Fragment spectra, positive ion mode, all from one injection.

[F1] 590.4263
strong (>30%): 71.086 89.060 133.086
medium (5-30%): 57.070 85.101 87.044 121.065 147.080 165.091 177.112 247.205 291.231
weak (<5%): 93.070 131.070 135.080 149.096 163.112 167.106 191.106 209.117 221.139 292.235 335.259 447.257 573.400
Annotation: Tentatively CCCCCCCCCc1ccc(OCCOCCOCCOCCOCCOCCOCCOCCO)cc1 or a related isomer (C31H56O9, [M+NH4]+). Class: Phenol ethers. Confidence 0.52. tR 7.7 min.
Peak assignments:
  m/z 291.231 C19H31O2+
  m/z 247.205 C17H27O+
  m/z 209.117 C12H17O3+
  m/z 165.091 C10H13O2+
  m/z 149.096 C10H13O+
  m/z 147.080 C10H11O+
  m/z 131.070 C6H11O3+
  m/z 121.065 C8H9O+
  m/z 87.044 C4H7O2+
  m/z 85.101 C6H13+
  m/z 71.086 C5H11+
  m/z 57.070 C4H9+
Possible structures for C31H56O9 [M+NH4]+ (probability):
  0.30 CCCCCCCCCc1ccc(OCCOCCOCCOCCOCCOCCOCCOCCO)cc1
  0.20 CCCCCCC(C)(C)c1ccc(OCCOCCOCCOCCOCCOCCOCCOCCO)cc1
  0.50 not listed

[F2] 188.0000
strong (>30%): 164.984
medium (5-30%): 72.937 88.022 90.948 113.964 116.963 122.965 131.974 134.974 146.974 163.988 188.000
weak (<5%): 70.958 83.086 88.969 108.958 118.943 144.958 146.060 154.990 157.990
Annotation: Reads as inorganic or metal-containing ion. Confidence 0.80. tR 7.7 min.

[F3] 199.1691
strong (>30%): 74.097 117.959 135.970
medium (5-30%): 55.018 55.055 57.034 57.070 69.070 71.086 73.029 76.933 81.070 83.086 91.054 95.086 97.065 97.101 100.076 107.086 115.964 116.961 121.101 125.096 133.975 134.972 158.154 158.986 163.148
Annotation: C12H23O2+; most likely C12H22O2 as [M+H]+. No structure assigned. Much of the strong signal is not assigned to this ion. tR 7.9 min.

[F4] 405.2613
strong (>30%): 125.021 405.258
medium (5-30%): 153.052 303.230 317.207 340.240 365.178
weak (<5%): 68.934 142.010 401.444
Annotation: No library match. Formula candidates: C22H38NaO5+ (65% of fragment height). tR 7.9 min.

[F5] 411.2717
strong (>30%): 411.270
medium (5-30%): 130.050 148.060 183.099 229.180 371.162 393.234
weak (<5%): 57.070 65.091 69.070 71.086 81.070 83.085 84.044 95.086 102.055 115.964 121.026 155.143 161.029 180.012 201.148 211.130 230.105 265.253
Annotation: Composition C21H40NaO6+; not identified further. This scan alone may not settle the call. tR 7.8 min.

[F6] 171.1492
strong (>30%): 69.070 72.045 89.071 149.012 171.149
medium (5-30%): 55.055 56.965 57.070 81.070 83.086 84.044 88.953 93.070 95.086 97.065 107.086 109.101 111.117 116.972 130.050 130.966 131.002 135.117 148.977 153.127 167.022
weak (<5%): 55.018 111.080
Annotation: C9H19N2O+; most likely C9H18N2O as [M+H]+. No structure assigned. This scan alone may not settle the call. Confidence 0.87. tR 7.8 min.
Peak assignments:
  m/z 171.149 precursor
  m/z 111.117 C8H15+ (CH4N2O lost)
  m/z 111.080 C7H11O+ (C2H8N2 lost)
  m/z 109.101 C8H13+ (CH6N2O lost)
  m/z 107.086 C8H11+ (CH8N2O lost)
  m/z 97.065 C6H9O+ (C3H10N2 lost)
  m/z 95.086 C7H11+ (C2H8N2O lost)
  m/z 93.070 C7H9+ (C2H10N2O lost)
  m/z 89.071 C3H9N2O+ (C6H10 lost)
  m/z 84.044 C4H6NO+ (C5H13N lost)
  m/z 83.086 C6H11+ (C3H8N2O lost)
  m/z 81.070 C6H9+ (C3H10N2O lost)
  m/z 72.045 C3H6NO+ (C6H13N lost)
  m/z 69.070 C5H9+ (C4H10N2O lost)
  m/z 57.070 C4H9+ (C5H10N2O lost)
  m/z 55.055 C4H7+ (C5H12N2O lost)
  m/z 55.018 C3H3O+ (C6H16N2 lost)

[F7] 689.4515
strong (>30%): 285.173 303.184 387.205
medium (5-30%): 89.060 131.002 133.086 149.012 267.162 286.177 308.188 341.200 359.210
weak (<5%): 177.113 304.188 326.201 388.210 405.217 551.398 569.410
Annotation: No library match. No formula scored well. Low-mass fragments fit 133.086 C6H13O3+, 89.060 C4H9O2+. tR 7.7 min.

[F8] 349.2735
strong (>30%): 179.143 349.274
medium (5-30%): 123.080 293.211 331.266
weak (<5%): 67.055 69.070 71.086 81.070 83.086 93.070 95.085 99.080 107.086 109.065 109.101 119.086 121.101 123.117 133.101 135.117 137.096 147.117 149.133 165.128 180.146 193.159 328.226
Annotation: Tentatively 12,15-Epoxy-13,14-dimethyleicosa-10,12,14-trienoic acid, CCCCCc1oc(C=CCCCCCCCCC(=O)O)c(C)c1C or a related isomer (C22H36O3, [M+H]+). Confidence 0.52. tR 7.8 min.
Peak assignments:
  m/z 349.274 precursor
  m/z 293.211 C18H29O3+ (C4H8 lost)
  m/z 179.143 C12H19O+ (C10H18O2 lost)
  m/z 123.080 C8H11O+
  m/z 121.101 C9H13+
  m/z 109.065 C7H9O+
  m/z 107.086 C8H11+
  m/z 95.085 C7H11+
  m/z 81.070 C6H9+
  m/z 71.086 C5H11+
  m/z 69.070 C5H9+
Possible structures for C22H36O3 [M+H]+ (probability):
  0.47 12,15-Epoxy-13,14-dimethyleicosa-10,12,14-trienoic acid, CCCCCc1oc(C=CCCCCCCCCC(=O)O)c(C)c1C
  0.53 not listed

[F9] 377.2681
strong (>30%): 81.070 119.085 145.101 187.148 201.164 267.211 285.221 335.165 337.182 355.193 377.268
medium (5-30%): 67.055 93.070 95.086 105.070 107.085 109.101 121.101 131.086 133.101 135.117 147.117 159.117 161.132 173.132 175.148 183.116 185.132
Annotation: Likely the lipid MG 20:5 (C23H36O4, [M+H]+). Confidence 0.79. tR 7.7 min.
Peak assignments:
  m/z 377.268 precursor
  m/z 285.221 C20H29O+ (C3H8O3 lost)
  m/z 267.211 C20H27+ (C3H10O4 lost)
  m/z 201.164 C15H21+ (C8H16O4 lost)
  m/z 187.148 C14H19+ (C9H18O4 lost)
  m/z 185.132 C14H17+ (C9H20O4 lost)
  m/z 183.116 C14H15+ (C9H22O4 lost)
  m/z 175.148 C13H19+
  m/z 173.132 C13H17+
  m/z 161.132 C12H17+
  m/z 159.117 C12H15+
  m/z 147.117 C11H15+
  m/z 145.101 C11H13+
  m/z 135.117 C10H15+
  m/z 133.101 C10H13+
  m/z 131.086 C10H11+
  m/z 121.101 C9H13+
  m/z 119.085 C9H11+
  m/z 109.101 C8H13+
  m/z 107.085 C8H11+
  m/z 105.070 C8H9+
  m/z 95.086 C7H11+
  m/z 93.070 C7H9+
  m/z 81.070 C6H9+
  m/z 67.055 C5H7+

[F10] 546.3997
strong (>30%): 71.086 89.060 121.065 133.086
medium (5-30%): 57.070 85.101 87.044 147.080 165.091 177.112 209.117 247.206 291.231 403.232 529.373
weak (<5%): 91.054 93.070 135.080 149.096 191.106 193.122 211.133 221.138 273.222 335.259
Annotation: Tentatively CCCCCCCCCc1ccc(OCCOCCOCCOCCOCCOCCOCCO)cc1 or a related isomer (C29H52O8, [M+NH4]+). Class: Benzene and substituted derivatives. Confidence 0.52. tR 7.7 min.
Peak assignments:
  m/z 529.373 C29H53O8+ (NH3 lost)
  m/z 403.232 C20H35O8+ (C9H21N lost)
  m/z 291.231 C19H31O2+
  m/z 247.206 C17H27O+
  m/z 209.117 C12H17O3+
  m/z 165.091 C10H13O2+
  m/z 147.080 C10H11O+
  m/z 121.065 C8H9O+
  m/z 93.070 C7H9+
  m/z 87.044 C4H7O2+
  m/z 85.101 C6H13+
  m/z 71.086 C5H11+
  m/z 57.070 C4H9+
Possible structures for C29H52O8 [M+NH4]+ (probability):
  0.22 CCCCCCCCCc1ccc(OCCOCCOCCOCCOCCOCCOCCO)cc1
  0.18 CCCCCCC(C)(C)c1ccc(OCCOCCOCCOCCOCCOCCOCCO)cc1
  0.60 not listed

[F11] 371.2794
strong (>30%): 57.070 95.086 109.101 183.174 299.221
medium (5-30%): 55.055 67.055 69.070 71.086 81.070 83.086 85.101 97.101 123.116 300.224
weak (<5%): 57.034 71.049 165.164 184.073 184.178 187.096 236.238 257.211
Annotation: Ion formula probably C21H39O5+. tR 7.9 min.
Peak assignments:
  m/z 299.221 C17H31O4+ (C4H8O lost)
  m/z 183.174 C12H23O+ (C9H16O4 lost)
  m/z 123.116 C9H15+
  m/z 109.101 C8H13+
  m/z 97.101 C7H13+
  m/z 95.086 C7H11+
  m/z 85.101 C6H13+
  m/z 83.086 C6H11+
  m/z 81.070 C6H9+
  m/z 71.086 C5H11+
  m/z 71.049 C4H7O+
  m/z 69.070 C5H9+
  m/z 67.055 C5H7+
  m/z 57.070 C4H9+
  m/z 55.055 C4H7+

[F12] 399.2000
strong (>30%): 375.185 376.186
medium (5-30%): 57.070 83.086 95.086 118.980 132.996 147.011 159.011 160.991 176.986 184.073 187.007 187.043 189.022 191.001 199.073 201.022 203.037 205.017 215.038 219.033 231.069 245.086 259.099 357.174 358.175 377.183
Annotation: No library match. No formula scored well. Low-mass fragments fit 95.086 C7H11+, 83.086 C6H11+, 57.070 C4H9+. tR 7.8 min.

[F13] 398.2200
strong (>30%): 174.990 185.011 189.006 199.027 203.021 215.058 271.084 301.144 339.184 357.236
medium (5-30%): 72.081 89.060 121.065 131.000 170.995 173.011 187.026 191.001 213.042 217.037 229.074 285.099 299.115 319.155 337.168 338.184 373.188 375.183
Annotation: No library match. No formula scored well. Low-mass fragments fit 121.065 C8H9O+, 89.060 C4H9O2+, 72.081 C4H10N+. Possible markers: 89.060 (polyethylene glycol unit). tR 7.7 min.

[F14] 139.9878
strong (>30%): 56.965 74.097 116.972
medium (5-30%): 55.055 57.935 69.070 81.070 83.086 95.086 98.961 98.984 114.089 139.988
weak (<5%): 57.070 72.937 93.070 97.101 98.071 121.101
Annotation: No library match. No formula scored well. tR 7.9 min.

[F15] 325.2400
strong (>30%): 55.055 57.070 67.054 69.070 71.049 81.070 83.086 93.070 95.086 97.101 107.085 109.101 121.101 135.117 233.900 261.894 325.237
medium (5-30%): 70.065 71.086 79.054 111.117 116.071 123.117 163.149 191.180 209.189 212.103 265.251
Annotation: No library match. No formula scored well. Low-mass fragments fit 163.149 C12H19+, 135.117 C10H15+, 123.117 C9H15+, 121.101 C9H13+, 116.071 C5H10NO2+, 111.117 C8H15+, 109.101 C8H13+, 107.085 C8H11+, 97.101 C7H13+, 95.086 C7H11+, 93.070 C7H9+, 83.086 C6H11+, 81.070 C6H9+, 79.054 C6H7+, 71.086 C5H11+, 71.049 C4H7O+, 70.065 C4H8N+, 69.070 C5H9+, 67.054 C5H7+, 57.070 C4H9+, 55.055 C4H7+. tR 7.9 min.

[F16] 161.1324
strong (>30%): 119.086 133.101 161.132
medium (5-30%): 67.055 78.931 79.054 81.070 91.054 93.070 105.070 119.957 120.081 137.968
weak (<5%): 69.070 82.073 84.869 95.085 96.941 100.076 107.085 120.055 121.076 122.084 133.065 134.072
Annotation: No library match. No formula scored well. Losses from the precursor: C2H4 to 133.101, C3H6 to 119.086, C4H8 to 105.070, C5H8 to 93.070. Low-mass fragments fit 133.101 C10H13+, 119.086 C9H11+, 105.070 C8H9+, 95.085 C7H11+, 93.070 C7H9+, 91.054 C7H7+, 81.070 C6H9+, 79.054 C6H7+, 67.055 C5H7+. Possible markers: 91.054 (benzyl or tropylium). tR 7.9 min.

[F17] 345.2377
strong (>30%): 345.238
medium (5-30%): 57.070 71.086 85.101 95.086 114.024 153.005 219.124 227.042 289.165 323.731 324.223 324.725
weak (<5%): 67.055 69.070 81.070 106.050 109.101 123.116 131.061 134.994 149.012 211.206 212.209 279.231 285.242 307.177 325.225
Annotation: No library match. No formula scored well. Low-mass fragments fit 123.116 C9H15+, 109.101 C8H13+, 95.086 C7H11+, 85.101 C6H13+, 81.070 C6H9+, 71.086 C5H11+, 69.070 C5H9+, 67.055 C5H7+, 57.070 C4H9+. tR 7.7 min.

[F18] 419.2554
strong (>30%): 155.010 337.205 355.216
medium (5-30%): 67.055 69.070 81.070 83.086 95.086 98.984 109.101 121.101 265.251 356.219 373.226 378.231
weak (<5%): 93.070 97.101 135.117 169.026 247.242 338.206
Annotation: Composition C21H40O6P+; not identified further. This scan alone may not settle the call. Much of the strong signal is not assigned to this ion. tR 7.9 min.

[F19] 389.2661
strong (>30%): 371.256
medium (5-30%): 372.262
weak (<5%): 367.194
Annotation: Ion formula probably C22H38NaO4+. This ion alone may not settle the call. Confidence 0.63. tR 7.8 min.
Peak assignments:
  m/z 372.262 C22H37NaO3+•
  m/z 371.256 C22H36NaO3+ (H2O lost)

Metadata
Organism: Escherichia coli
Instrument: Q Exactive
Preparation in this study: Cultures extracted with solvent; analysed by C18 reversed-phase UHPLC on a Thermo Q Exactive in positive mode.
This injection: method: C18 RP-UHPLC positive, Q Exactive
Project: cheese cultures - Jan 2018
MassIVE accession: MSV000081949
